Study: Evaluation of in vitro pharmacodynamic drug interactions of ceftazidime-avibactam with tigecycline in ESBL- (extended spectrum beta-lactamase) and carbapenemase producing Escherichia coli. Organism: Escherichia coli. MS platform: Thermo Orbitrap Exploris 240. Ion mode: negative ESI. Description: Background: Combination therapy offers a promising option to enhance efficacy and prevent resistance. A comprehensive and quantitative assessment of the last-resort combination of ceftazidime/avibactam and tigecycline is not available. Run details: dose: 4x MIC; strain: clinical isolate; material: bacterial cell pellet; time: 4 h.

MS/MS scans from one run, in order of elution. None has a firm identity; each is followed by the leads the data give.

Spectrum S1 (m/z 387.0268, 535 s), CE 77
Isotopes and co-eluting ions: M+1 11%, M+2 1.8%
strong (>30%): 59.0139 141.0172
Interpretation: Likely salt cluster ion: C10H15O10Na4-.

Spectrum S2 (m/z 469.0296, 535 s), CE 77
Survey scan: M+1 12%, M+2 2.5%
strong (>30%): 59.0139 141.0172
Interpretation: Likely salt cluster ion: C12H18O12Na5-.

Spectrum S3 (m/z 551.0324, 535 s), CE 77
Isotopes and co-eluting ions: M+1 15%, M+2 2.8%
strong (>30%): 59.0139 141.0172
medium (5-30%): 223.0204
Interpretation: Likely salt cluster ion: C14H21O14Na6-.

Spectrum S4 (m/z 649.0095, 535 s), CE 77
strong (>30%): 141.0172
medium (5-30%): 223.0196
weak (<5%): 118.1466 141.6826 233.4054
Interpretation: Likely salt cluster ion: C14H24O18PNa6-. This scan alone may not settle the call.

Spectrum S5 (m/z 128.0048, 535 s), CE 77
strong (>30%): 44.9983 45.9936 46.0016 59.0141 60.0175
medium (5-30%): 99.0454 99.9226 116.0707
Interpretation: Unknown.

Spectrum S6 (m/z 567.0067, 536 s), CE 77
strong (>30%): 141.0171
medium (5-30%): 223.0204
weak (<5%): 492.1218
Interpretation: Likely salt cluster ion: C12H21O16PNa5-. This scan alone may not settle the call.

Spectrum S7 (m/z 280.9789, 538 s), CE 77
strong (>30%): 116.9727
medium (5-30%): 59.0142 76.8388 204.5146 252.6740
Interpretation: Likely salt cluster ion: C6H9O6ClNa3-.

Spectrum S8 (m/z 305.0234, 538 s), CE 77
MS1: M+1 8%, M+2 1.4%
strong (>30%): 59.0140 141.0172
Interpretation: Likely salt cluster ion: C8H12O8Na3-.

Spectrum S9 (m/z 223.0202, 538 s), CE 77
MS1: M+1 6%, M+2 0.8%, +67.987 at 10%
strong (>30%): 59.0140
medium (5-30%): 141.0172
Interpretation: Likely salt cluster ion: C6H9O6Na2-.

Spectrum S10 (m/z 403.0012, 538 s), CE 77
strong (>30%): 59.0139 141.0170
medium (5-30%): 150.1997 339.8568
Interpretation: Likely salt cluster ion: C10H15O10Na3K-. This scan alone may not settle the call.

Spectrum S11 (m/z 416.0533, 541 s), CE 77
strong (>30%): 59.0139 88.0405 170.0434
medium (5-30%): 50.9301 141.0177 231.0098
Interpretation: Formula candidates: C16H13F3N3O5S- (score 0.37, explains 92%).

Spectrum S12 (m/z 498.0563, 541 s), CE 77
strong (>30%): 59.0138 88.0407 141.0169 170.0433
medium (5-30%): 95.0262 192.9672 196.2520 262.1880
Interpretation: Not annotated.

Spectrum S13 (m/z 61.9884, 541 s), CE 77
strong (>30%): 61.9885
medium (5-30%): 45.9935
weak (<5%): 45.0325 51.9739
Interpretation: Ion formula NO3-; adduct and structure open. Possibly formed in the source.

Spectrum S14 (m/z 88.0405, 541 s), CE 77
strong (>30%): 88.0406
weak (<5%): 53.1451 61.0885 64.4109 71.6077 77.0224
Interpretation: Ion formula C3H6NO2-; adduct and structure open. This scan alone may not settle the call.

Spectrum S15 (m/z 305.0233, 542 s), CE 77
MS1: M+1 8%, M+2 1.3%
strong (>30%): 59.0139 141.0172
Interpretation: Likely salt cluster ion: C8H12O8Na3-.
